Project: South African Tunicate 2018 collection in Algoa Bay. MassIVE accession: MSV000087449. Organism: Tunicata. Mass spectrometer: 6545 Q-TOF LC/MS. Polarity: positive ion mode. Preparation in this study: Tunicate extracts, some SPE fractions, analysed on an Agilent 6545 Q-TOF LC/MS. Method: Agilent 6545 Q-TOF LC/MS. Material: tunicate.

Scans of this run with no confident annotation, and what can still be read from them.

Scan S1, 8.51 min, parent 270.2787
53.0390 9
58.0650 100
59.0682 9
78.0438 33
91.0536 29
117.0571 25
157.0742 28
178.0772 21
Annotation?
Ion formula C17H36NO+; adduct and structure open. This scan alone may not settle the call.

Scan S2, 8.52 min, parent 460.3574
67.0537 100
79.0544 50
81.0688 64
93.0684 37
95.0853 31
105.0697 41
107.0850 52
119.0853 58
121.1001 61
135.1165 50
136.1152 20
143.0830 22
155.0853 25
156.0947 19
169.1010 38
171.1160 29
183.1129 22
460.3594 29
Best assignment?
Low-mass fragments fit 171.1160 C13H15+, 169.1010 C13H13+, 155.0853 C12H11+, 135.1165 C10H15+, 119.0853 C9H11+, 107.0850 C8H11+, 105.0697 C8H9+, 95.0853 C7H11+, 79.0544 C6H7+, 67.0537 C5H7+.

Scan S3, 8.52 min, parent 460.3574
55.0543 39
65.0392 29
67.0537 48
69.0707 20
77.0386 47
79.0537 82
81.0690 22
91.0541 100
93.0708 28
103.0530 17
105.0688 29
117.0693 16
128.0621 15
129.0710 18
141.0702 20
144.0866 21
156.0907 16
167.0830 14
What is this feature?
Low-mass fragments fit 141.0702 C11H9+, 117.0693 C9H9+, 91.0541 C7H7+, 81.0690 C6H9+, 79.0537 C6H7+, 77.0386 C6H5+, 69.0707 C5H9+, 67.0537 C5H7+, 65.0392 C5H5+, 55.0543 C4H7+. Often a marker: 91.0541 (benzyl or tropylium); isomers are possible.

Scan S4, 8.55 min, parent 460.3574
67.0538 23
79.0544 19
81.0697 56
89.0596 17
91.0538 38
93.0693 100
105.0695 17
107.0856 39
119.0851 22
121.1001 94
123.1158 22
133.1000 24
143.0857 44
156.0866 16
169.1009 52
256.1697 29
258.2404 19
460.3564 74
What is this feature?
Low-mass fragments fit 169.1009 C13H13+, 143.0857 C11H11+, 119.0851 C9H11+, 107.0856 C8H11+, 105.0695 C8H9+, 93.0693 C7H9+, 91.0538 C7H7+, 89.0596 C4H9O2+, 81.0697 C6H9+, 79.0544 C6H7+, 67.0538 C5H7+. Often a marker: 91.0538 (benzyl or tropylium), 89.0596 (polyethylene glycol unit); isomers are possible.

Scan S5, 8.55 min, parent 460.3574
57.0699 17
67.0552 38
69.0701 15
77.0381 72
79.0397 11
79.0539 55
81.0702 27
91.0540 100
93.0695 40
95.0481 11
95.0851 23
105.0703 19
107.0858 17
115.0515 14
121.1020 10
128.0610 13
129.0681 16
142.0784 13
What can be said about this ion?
Low-mass fragments fit 121.1020 C9H13+, 107.0858 C8H11+, 105.0703 C8H9+, 95.0851 C7H11+, 93.0695 C7H9+, 91.0540 C7H7+, 81.0702 C6H9+, 79.0539 C6H7+, 79.0397 C2H7O3+, 77.0381 C6H5+, 69.0701 C5H9+, 57.0699 C4H9+. Often a marker: 91.0540 (benzyl or tropylium); isomers are possible.

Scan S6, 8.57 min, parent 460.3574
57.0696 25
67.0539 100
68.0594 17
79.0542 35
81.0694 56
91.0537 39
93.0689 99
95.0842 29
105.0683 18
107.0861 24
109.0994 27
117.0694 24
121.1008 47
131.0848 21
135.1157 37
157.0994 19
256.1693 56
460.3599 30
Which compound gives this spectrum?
Tentative composition C32H46NO+. Confidence 0.57.
Peak formulas, by exact mass: 460.3599 = C32H46NO+ precursor | 256.1693 = C17H22NO+ | 131.0848 = C10H11+ | 121.1008 = C9H13+ | 117.0694 = C9H9+ | 107.0861 = C8H11+ | 93.0689 = C7H9+ | 91.0537 = C7H7+ | 81.0694 = C6H9+ | 79.0542 = C6H7+ | 67.0539 = C5H7+ | 57.0696 = C4H9+

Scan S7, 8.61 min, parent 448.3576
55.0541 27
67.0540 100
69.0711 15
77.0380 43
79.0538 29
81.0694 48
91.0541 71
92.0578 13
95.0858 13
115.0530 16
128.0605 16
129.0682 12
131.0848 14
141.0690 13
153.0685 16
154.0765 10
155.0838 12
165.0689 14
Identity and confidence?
Tentative formulas, best first: C31H46NO+ (score 0.78, explains 65%). If right, neutral C31H45NO, [M+H]+. Assuming C31H46NO+: fragment formulas: 165.0689 C13H9+, 141.0690 C11H9+, 131.0848 C10H11+, 95.0858 C7H11+, 91.0541 C7H7+, 81.0694 C6H9+, 79.0538 C6H7+, 77.0380 C6H5+, 67.0540 C5H7+, 55.0541 C4H7+.

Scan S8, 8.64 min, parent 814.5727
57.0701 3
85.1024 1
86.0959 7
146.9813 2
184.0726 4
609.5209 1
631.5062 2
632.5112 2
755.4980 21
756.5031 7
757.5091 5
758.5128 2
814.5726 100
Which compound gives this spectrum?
Probably PC O-38:6, C46H82NO7P, as [M+Na]+. Confidence 0.77.
Peak formulas, by exact mass: 814.5726 = C46H82NNaO7P+ precursor | 755.4980 = C43H73NaO7P+ loss of C3H9N | 632.5112 = C37H72NNaO3P+ | 146.9813 = C2H5NaO4P+ | 86.0959 = C5H12N+ | 57.0701 = C4H9+

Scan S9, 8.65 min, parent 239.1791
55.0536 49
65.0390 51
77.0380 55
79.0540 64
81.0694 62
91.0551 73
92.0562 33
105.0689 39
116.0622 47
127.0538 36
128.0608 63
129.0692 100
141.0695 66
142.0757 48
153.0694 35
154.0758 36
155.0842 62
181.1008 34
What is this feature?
Tentative composition C18H23+. Confidence 0.88.
Peak formulas, by exact mass: 181.1008 = C14H13+ loss of C4H10 | 153.0694 = C12H9+ loss of C6H14 | 141.0695 = C11H9+ loss of C7H14 | 129.0692 = C10H9+ | 127.0538 = C10H7+ | 116.0622 = C9H8+• | 105.0689 = C8H9+ | 91.0551 = C7H7+ | 81.0694 = C6H9+ | 79.0540 = C6H7+ | 77.0380 = C6H5+ | 65.0390 = C5H5+ | 55.0536 = C4H7+

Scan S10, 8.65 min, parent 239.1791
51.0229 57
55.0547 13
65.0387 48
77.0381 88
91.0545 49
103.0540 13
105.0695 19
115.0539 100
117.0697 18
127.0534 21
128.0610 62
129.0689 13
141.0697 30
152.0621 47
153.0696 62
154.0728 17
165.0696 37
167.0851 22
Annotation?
Tentative composition C18H23+. Confidence 0.88.
Peak formulas, by exact mass: 167.0851 = C13H11+ loss of C5H12 | 153.0696 = C12H9+ loss of C6H14 | 141.0697 = C11H9+ loss of C7H14 | 129.0689 = C10H9+ | 128.0610 = C10H8+• | 127.0534 = C10H7+ | 117.0697 = C9H9+ | 115.0539 = C9H7+ | 105.0695 = C8H9+ | 103.0540 = C8H7+ | 91.0545 = C7H7+ | 77.0381 = C6H5+ | 65.0387 = C5H5+ | 55.0547 = C4H7+ | 51.0229 = C4H3+

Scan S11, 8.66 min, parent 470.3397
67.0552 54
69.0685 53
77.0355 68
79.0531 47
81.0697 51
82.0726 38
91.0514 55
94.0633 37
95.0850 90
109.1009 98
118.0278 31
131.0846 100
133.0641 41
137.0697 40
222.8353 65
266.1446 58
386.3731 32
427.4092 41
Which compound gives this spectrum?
Low-mass fragments fit 131.0846 C10H11+, 109.1009 C8H13+, 95.0850 C7H11+, 81.0697 C6H9+.

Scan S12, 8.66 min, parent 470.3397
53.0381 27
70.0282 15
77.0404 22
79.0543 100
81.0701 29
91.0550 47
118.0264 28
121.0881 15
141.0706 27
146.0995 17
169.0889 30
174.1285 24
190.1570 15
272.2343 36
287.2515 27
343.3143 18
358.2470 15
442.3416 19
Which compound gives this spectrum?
Low-mass fragments fit 174.1285 C12H16N+, 141.0706 C11H9+, 91.0550 C7H7+, 81.0701 C6H9+, 79.0543 C6H7+, 70.0282 C3H4NO+, 53.0381 C4H5+. Often a marker: 91.0550 (benzyl or tropylium); isomers are possible.

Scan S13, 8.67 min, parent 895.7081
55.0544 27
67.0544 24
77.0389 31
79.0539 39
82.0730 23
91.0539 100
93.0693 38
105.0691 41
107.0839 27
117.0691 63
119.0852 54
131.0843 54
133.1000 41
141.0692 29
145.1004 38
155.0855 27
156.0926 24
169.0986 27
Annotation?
Low-mass fragments fit 155.0855 C12H11+, 145.1004 C11H13+, 141.0692 C11H9+, 119.0852 C9H11+, 117.0691 C9H9+, 105.0691 C8H9+, 93.0693 C7H9+, 91.0539 C7H7+, 79.0539 C6H7+, 77.0389 C6H5+, 67.0544 C5H7+, 55.0544 C4H7+. Often a marker: 91.0539 (benzyl or tropylium); isomers are possible.

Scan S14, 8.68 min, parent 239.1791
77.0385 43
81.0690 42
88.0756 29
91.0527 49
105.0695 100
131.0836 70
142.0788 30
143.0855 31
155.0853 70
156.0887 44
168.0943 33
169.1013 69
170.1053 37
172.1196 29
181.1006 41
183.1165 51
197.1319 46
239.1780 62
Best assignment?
Tentative composition C18H23+.

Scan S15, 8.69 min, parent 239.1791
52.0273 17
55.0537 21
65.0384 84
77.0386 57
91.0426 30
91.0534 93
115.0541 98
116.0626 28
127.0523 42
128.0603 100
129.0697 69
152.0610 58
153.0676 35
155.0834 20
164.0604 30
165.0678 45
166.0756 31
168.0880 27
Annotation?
Tentative composition C18H23+. This spectrum alone may not be enough to confirm it.

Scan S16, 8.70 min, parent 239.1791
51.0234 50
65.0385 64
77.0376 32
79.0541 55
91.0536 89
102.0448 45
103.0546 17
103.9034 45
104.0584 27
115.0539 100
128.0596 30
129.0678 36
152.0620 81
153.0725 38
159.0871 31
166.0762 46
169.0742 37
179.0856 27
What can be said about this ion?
Tentative composition C18H23+. This spectrum alone may not be enough to confirm it.

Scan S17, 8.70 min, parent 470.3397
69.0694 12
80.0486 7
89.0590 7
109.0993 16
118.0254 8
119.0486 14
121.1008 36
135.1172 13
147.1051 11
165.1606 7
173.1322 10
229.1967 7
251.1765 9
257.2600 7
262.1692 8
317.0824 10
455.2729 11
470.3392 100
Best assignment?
Low-mass fragments fit 173.1322 C13H17+, 135.1172 C10H15+, 121.1008 C9H13+, 89.0590 C4H9O2+, 80.0486 C5H6N+, 69.0694 C5H9+. Often a marker: 89.0590 (polyethylene glycol unit); isomers are possible.

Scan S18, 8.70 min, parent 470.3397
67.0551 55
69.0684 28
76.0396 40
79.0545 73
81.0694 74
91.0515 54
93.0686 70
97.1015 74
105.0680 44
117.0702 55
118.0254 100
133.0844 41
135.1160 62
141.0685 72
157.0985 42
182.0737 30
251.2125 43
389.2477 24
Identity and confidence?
Low-mass fragments fit 135.1160 C10H15+, 117.0702 C9H9+, 97.1015 C7H13+, 81.0694 C6H9+, 79.0545 C6H7+, 76.0396 C2H6NO2+.

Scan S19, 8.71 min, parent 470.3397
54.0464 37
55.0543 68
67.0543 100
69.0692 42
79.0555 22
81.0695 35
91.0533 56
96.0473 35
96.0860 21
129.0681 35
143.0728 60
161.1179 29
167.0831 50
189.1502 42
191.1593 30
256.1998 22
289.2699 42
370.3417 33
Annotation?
Low-mass fragments fit 161.1179 C8H17O3+, 91.0533 C7H7+, 81.0695 C6H9+, 69.0692 C5H9+, 67.0543 C5H7+, 55.0543 C4H7+. Often a marker: 91.0533 (benzyl or tropylium); isomers are possible.

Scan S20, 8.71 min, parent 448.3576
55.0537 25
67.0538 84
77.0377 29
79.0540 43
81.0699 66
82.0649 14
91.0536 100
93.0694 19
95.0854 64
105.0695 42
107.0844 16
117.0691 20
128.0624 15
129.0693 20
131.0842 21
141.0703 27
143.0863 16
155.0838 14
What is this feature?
Tentative formulas, best first: C31H46NO+ (score 0.77, explains 82%). If right, neutral C31H45NO, [M+H]+. Assuming C31H46NO+: peaks explained: 143.0863 C11H11+, 141.0703 C11H9+, 129.0693 C10H9+, 117.0691 C9H9+, 105.0695 C8H9+, 95.0854 C7H11+, 93.0694 C7H9+, 91.0536 C7H7+, 82.0649 C5H8N+, 81.0699 C6H9+, 79.0540 C6H7+, 77.0377 C6H5+, 67.0538 C5H7+, 55.0537 C4H7+.

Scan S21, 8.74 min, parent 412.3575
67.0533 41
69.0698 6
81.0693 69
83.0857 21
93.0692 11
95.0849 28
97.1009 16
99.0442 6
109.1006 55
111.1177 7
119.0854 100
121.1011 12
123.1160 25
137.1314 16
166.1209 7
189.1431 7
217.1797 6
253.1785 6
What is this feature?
Tentative composition C28H46NO+. Confidence 0.90.
Peak formulas, by exact mass: 123.1160 = C9H15+ | 121.1011 = C9H13+ | 119.0854 = C9H11+ | 111.1177 = C8H15+ | 109.1006 = C8H13+ | 97.1009 = C7H13+ | 95.0849 = C7H11+ | 93.0692 = C7H9+ | 83.0857 = C6H11+ | 81.0693 = C6H9+ | 69.0698 = C5H9+ | 67.0533 = C5H7+

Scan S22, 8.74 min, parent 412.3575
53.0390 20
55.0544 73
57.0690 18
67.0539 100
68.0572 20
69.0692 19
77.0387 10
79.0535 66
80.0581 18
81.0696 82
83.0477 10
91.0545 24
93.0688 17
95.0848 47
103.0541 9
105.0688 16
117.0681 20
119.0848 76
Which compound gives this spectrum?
Tentative composition C28H46NO+. Confidence 0.90.
Peak formulas, by exact mass: 119.0848 = C9H11+ | 103.0541 = C8H7+ | 95.0848 = C7H11+ | 91.0545 = C7H7+ | 81.0696 = C6H9+ | 79.0535 = C6H7+ | 77.0387 = C6H5+ | 69.0692 = C5H9+ | 67.0539 = C5H7+ | 57.0690 = C4H9+ | 55.0544 = C4H7+ | 53.0390 = C4H5+

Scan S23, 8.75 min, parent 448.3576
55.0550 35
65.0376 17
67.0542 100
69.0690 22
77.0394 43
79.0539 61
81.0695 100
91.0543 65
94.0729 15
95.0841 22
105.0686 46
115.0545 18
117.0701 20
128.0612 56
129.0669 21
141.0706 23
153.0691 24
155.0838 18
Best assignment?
Tentative formulas, best first: C31H46NO+ (score 0.83, explains 69%). If right, neutral C31H45NO, [M+H]+. Assuming C31H46NO+: fragments: 153.0691 C12H9+, 141.0706 C11H9+, 117.0701 C9H9+, 115.0545 C9H7+, 91.0543 C7H7+, 81.0695 C6H9+, 79.0539 C6H7+, 77.0394 C6H5+, 69.0690 C5H9+, 67.0542 C5H7+, 65.0376 C5H5+, 55.0550 C4H7+.

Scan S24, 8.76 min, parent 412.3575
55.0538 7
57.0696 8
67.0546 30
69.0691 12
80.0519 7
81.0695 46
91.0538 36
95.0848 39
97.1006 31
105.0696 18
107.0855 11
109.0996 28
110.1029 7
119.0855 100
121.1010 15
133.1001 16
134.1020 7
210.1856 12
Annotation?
Tentative composition C28H46NO+. Confidence 0.90.
Peak formulas, by exact mass: 210.1856 = C13H24NO+ | 121.1010 = C9H13+ | 119.0855 = C9H11+ | 107.0855 = C8H11+ | 105.0696 = C8H9+ | 97.1006 = C7H13+ | 95.0848 = C7H11+ | 91.0538 = C7H7+ | 81.0695 = C6H9+ | 69.0691 = C5H9+ | 67.0546 = C5H7+ | 57.0696 = C4H9+ | 55.0538 = C4H7+

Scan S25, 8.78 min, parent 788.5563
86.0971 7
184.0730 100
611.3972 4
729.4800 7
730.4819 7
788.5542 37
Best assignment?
Tentative composition C44H80NNaO7P+. Likely class: Glycerophospholipids. Confidence 0.58.
Peak formulas, by exact mass: 788.5542 = C44H80NNaO7P+ precursor | 730.4819 = C40H70NNaO7P+ loss of C4H10 | 729.4800 = C41H71NaO7P+ loss of C3H9N | 86.0971 = C5H12N+
